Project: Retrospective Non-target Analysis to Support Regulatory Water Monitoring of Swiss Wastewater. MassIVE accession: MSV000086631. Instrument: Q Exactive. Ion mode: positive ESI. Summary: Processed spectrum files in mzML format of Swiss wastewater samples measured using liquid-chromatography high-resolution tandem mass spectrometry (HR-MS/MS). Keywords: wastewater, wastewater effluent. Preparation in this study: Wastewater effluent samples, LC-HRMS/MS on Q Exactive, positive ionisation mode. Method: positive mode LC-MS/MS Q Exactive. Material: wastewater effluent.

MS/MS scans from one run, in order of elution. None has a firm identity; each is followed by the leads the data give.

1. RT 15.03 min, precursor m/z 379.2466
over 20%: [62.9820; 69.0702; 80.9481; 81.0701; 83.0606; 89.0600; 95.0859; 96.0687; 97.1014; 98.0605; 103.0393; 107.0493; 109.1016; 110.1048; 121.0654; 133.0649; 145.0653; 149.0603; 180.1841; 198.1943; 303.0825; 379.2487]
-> By mass alone: 133.0649 C9H9O+, 121.0654 C8H9O+, 109.1016 C8H13+, 107.0493 C7H7O+, 103.0393 C4H7O3+, 98.0605 C5H8NO+, 97.1014 C7H13+, 95.0859 C7H11+, 89.0600 C4H9O2+, 83.0606 C4H7N2+, 81.0701 C6H9+, 69.0702 C5H9+.

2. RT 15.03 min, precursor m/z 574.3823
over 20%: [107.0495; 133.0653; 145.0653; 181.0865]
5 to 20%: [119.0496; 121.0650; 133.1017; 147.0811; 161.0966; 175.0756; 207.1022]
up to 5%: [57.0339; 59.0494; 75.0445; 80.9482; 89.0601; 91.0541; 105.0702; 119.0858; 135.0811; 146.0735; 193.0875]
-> By mass alone: 133.1017 C10H13+, 121.0650 C8H9O+, 107.0495 C7H7O+.

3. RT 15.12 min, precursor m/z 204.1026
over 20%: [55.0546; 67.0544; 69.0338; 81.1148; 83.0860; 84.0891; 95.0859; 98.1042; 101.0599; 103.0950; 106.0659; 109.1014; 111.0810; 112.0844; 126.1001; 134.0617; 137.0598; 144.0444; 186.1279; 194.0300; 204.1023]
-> Composition C12H14NO2+; not identified further.

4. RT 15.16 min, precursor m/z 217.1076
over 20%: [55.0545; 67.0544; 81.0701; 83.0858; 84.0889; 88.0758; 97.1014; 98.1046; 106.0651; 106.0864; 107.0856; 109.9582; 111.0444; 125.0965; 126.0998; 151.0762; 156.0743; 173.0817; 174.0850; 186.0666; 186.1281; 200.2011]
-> Losses from the precursor: C6H10O5 to 55.0545. By mass alone: 173.0817 C8H13O4+, 151.0762 C9H11O2+, 125.0965 C8H13O+, 111.0444 C6H7O2+, 107.0856 C8H11+, 106.0864 C4H12NO2+, 106.0651 C7H8N+, 97.1014 C7H13+, 88.0758 C4H10NO+, 83.0858 C6H11+, 81.0701 C6H9+, 67.0544 C5H7+, 55.0545 C4H7+.

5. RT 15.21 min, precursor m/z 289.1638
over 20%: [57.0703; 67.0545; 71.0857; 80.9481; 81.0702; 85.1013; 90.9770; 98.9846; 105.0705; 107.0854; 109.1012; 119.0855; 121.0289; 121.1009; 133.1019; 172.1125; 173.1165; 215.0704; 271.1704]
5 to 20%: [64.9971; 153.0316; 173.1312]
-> By mass alone: 133.1019 C10H13+, 119.0855 C9H11+, 109.1012 C8H13+, 107.0854 C8H11+, 105.0705 C8H9+, 85.1013 C6H13+, 81.0702 C6H9+, 71.0857 C5H11+, 67.0545 C5H7+, 57.0703 C4H9+.

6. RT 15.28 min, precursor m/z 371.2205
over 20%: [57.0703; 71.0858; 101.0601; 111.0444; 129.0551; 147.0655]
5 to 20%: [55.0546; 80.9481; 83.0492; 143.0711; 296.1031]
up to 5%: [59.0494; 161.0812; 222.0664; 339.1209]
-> Formula candidates: C16H36O7P+ (score 0.61, explains 84%); C21H32NaO4+ (score 0.12, explains 84%). If right, neutral C16H35O7P, [M+H]+. Assuming C16H36O7P+: fragments: 147.0655 C6H11O4+, 143.0711 C7H11O3+, 129.0551 C6H9O3+, 111.0444 C6H7O2+, 101.0601 C5H9O2+, 83.0492 C5H7O+, 71.0858 C5H11+, 57.0703 C4H9+, 55.0546 C4H7+.

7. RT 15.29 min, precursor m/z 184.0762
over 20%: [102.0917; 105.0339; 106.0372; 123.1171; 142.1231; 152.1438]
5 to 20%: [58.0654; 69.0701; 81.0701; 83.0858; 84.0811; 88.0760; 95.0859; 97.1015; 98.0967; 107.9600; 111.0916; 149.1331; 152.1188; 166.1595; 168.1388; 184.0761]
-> By mass alone: 111.0916 C6H11N2+, 88.0760 C4H10NO+, 58.0654 C3H8N+.

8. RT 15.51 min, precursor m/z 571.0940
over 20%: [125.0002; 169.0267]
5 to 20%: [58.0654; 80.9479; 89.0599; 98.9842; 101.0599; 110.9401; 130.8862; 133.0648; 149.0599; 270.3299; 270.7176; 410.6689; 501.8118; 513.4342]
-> By mass alone: 133.0648 C9H9O+, 101.0599 C5H9O2+, 89.0599 C4H9O2+, 58.0654 C3H8N+.

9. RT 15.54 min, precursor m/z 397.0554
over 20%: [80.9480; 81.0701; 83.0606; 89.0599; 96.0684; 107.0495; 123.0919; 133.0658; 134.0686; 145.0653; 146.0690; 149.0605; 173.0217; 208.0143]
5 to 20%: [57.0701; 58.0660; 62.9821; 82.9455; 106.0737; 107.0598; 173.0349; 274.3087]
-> Likely Fluopyram, O=C(NCCc1ncc(C(F)(F)F)cc1Cl)c1ccccc1C(F)(F)F (C16H11ClF6N2O, [M+H]+). Likely class: Benzene and substituted derivatives. (p = 0.70).
Candidates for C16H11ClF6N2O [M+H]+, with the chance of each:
Fluopyram, O=C(NCCc1ncc(C(F)(F)F)cc1Cl)c1ccccc1C(F)(F)F 0.70
other 0.30
Fragment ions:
208.0143 C8H6ClF3N+ (C8H6F3NO lost)
173.0349 C6H9ClF3+
173.0217 C8H4F3O+
145.0653 C10H9O+
133.0658 C9H9O+
123.0919 C7H11N2+
107.0598 C6H7N2+
107.0495 C7H7O+
83.0606 C4H7N2+
81.0701 C6H9+
58.0660 C3H8N+
57.0701 C4H9+

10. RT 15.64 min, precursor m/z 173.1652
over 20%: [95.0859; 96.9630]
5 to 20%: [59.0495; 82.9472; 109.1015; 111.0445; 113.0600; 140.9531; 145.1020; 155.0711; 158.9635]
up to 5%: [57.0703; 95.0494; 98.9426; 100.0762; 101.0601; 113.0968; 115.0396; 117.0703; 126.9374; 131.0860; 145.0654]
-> Ion C9H21N2O+, likely [M+H]+ of C9H20N2O; structure open.

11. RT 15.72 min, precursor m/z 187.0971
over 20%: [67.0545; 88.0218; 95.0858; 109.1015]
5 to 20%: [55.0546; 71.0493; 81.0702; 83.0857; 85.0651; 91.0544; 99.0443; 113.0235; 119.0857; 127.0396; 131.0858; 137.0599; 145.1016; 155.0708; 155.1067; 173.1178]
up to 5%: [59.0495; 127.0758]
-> Ion C9H15O4+, likely [M+H]+ of C9H14O4; structure open. (p = 0.88).
Fragment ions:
155.0708 C8H11O3+ (CH4O lost)
137.0599 C8H9O2+ (CH6O2 lost)
127.0758 C7H11O2+ (C2H4O2 lost)
127.0396 C6H7O3+ (C3H8O lost)
113.0235 C5H5O3+ (C4H10O lost)
109.1015 C8H13+ (CH2O4 lost)
99.0443 C5H7O2+ (C4H8O2 lost)
95.0858 C7H11+ (C2H4O4 lost)
91.0544 C7H7+ (C2H8O4 lost)
85.0651 C5H9O+ (C4H6O3 lost)
83.0857 C6H11+ (C3H4O4 lost)
81.0702 C6H9+ (C3H6O4 lost)
71.0493 C4H7O+ (C5H8O3 lost)
67.0545 C5H7+ (C4H8O4 lost)
59.0495 C3H7O+ (C6H8O3 lost)
55.0546 C4H7+ (C5H8O4 lost)

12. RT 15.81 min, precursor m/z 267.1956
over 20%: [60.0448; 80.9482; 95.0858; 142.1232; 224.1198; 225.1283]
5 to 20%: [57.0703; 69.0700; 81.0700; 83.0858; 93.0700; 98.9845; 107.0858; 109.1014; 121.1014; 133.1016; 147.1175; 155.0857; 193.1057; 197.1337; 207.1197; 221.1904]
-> Composition C16H27O3+; not identified further. This scan alone may not settle the call. Some main peaks are unassigned, so the spectrum may be mixed.

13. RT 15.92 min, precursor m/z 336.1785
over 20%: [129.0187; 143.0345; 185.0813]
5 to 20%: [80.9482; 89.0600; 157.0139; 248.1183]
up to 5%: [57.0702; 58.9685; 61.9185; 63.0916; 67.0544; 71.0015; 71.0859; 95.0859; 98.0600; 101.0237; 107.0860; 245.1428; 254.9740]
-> By mass alone: 157.0139 C6H5O5+, 143.0345 C6H7O4+, 129.0187 C5H5O4+, 89.0600 C4H9O2+.

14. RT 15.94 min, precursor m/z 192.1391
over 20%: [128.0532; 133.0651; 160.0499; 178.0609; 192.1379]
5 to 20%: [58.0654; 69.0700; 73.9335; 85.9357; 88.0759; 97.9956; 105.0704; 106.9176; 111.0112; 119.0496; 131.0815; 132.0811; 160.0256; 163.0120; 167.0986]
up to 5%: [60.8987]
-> Composition C12H18NO+; not identified further.

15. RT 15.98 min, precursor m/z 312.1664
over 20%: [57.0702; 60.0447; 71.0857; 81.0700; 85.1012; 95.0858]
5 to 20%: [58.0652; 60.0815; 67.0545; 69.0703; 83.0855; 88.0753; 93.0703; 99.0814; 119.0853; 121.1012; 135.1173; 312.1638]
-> Tentative composition C12H26NO8+. This spectrum alone may not be enough to confirm it. (p = 0.69).
Fragment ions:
312.1638 precursor
135.1173 C10H15+ (C2H11NO8 lost)
121.1012 C9H13+ (C3H13NO8 lost)
119.0853 C9H11+ (C3H15NO8 lost)
99.0814 C6H11O+
95.0858 C7H11+
93.0703 C7H9+
85.1012 C6H13+
83.0855 C6H11+
81.0700 C6H9+
71.0857 C5H11+
69.0703 C5H9+
67.0545 C5H7+
57.0702 C4H9+
